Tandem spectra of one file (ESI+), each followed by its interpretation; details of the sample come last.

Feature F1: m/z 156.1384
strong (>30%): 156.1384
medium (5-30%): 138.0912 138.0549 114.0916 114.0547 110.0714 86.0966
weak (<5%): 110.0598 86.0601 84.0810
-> Ion C9H18NO+, likely [M+H]+ of C9H17NO; structure open. It comes off at 42 s.

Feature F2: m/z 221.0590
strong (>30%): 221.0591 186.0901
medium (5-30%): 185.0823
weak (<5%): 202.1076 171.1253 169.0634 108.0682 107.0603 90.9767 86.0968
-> Ion C10H10ClN4+, likely [M+H]+ of C10H9ClN4; structure open. It comes off at 41 s.
Annotated peaks: 185.0823: C10H9N4+ (HCl lost); 186.0901: C10H10N4+•; 221.0591: C10H10ClN4+ (precursor)
Chance of each structure for C10H9ClN4 [M+H]+: 4-N-(6-chloropyridazin-3-yl)benzene-1,4-diamine, Nc1ccc(Nc2ccc(Cl)nn2)cc1 0.22; Nc1ccc(Nc2nccc(Cl)n2)cc1 (in silico) 0.03; none of these 0.75

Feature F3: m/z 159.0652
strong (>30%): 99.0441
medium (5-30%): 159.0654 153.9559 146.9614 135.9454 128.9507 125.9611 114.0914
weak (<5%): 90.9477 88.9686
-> Best ion formula, uncertain: C7H11O4+. It comes off at 58 s.
Annotated peaks: 99.0441: C5H7O2+ (C2H4O2 lost); 159.0654: C7H11O4+ (precursor)

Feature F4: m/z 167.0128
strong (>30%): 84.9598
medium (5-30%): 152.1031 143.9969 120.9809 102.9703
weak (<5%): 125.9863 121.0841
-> Likely inorganic or metal-containing ion. It comes off at 73 s.

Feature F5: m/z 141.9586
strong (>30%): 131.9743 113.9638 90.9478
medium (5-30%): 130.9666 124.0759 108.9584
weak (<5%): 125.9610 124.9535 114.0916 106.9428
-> Probably not a sample metabolite as such: iron adduct ion, FeC3H4NO2+. It comes off at 42 s.

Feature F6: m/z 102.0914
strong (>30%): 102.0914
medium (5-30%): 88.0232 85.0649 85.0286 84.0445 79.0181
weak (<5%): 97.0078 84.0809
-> Composition C5H12NO+; not identified further. It comes off at 54 s.

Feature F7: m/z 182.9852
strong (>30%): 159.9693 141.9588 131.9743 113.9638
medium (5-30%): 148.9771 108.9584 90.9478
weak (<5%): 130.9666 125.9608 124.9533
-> Probably not a sample metabolite as such: iron adduct ion, FeC5H7N2O2+. It comes off at 40 s.

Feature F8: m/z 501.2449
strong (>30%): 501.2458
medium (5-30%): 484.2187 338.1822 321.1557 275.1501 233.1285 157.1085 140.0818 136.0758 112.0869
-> [M+H]+ of C24H32N6O6; probably Arg-Tyr-Tyr, NC(N)=NCCCC(N)C(=O)NC(Cc1ccc(O)cc1)C(=O)NC(Cc1ccc(O)cc1)C(=O)O or a near isomer. It comes off at 43 s.
Annotated peaks: 112.0869: C5H10N3+; 136.0758: C8H10NO+; 140.0818: C6H10N3O+; 157.1085: C6H13N4O+; 233.1285: C13H17N2O2+; 321.1557: C15H21N4O4+ (C9H12N2O2 lost); 338.1822: C15H24N5O4+ (C9H9NO2 lost); 484.2187: C24H30N5O6+ (NH3 lost); 501.2458: C24H33N6O6+ (precursor)
Chance of each structure for C24H32N6O6 [M+H]+: Arg-Tyr-Tyr, NC(N)=NCCCC(N)C(=O)NC(Cc1ccc(O)cc1)C(=O)NC(Cc1ccc(O)cc1)C(=O)O 0.73; Tyr-Arg-Tyr, NC(N)=NCCCC(NC(=O)C(N)Cc1ccc(O)cc1)C(=O)NC(Cc1ccc(O)cc1)C(=O)O 0.05; none of these 0.22

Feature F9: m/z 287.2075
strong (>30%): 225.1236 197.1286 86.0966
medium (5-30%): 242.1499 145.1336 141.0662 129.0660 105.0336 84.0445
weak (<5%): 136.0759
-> Mass differences fit C2H7N to 242.1499. Ranked ion formulas (unconfirmed): C13H27N4O3+ (83% of fragment height). Top candidate: [M+H]+ of C13H26N4O3. Under C13H27N4O3+: assigned ions: 242.1499 C11H20N3O3+, 197.1286 C10H17N2O2+, 145.1336 C7H17N2O+, 141.0662 C6H9N2O2+, 136.0759 C8H10NO+, 129.0660 C5H9N2O2+, 105.0336 C7H5O+, 86.0966 C5H12N+, 84.0445 C4H6NO+. It comes off at 73 s.

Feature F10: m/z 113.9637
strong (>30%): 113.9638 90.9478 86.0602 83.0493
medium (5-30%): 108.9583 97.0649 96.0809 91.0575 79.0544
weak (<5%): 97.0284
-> Unassigned. It comes off at 68 s.

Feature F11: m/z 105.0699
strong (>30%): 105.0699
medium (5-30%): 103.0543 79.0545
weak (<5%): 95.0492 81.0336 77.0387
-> Composition C8H9+; not identified further. It comes off at 44 s.

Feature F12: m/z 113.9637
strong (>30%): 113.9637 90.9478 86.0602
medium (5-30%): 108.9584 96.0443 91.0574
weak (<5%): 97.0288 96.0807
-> Unknown. It comes off at 46 s.

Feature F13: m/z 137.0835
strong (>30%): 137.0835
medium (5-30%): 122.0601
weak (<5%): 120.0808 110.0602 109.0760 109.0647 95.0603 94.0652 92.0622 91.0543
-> Low-mass fragments fit 122.0601 C7H8NO+, 120.0808 C8H10N+, 109.0760 C6H9N2+, 94.0652 C6H8N+. It comes off at 49 s.

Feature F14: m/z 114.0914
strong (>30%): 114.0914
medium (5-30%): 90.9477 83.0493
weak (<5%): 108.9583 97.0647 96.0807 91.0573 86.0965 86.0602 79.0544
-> Tentatively Caprolactam, OC1=NCCCCC1 (C6H11NO, [M+H]+). It comes off at 67 s.
Annotated peaks: 79.0544: C6H7+ (H2O + NH3 lost); 83.0493: C5H7O+ (CH5N lost); 86.0602: C4H8NO+ (C2H4 lost); 86.0965: C5H12N+ (CO lost); 96.0807: C6H10N+ (H2O lost); 97.0647: C6H9O+ (NH3 lost); 114.0914: C6H12NO+ (precursor)
Chance of each structure for C6H11NO [M+H]+: Caprolactam, OC1=NCCCCC1 0.69; none of these 0.31

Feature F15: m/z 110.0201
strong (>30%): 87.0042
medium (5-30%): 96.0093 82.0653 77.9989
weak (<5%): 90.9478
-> Probably not a sample metabolite as such: magnesium adduct ion, MgC2H4N3O+. A better scan would help confirm this. It comes off at 63 s.

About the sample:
Source: Homo sapiens
Acquired on: Q Exactive
Method: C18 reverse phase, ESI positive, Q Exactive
Clinical group: no disease reported
Material: tooth powder
Extract: methanol-water (1:1)
Project: phase2 1000 teeth
Repository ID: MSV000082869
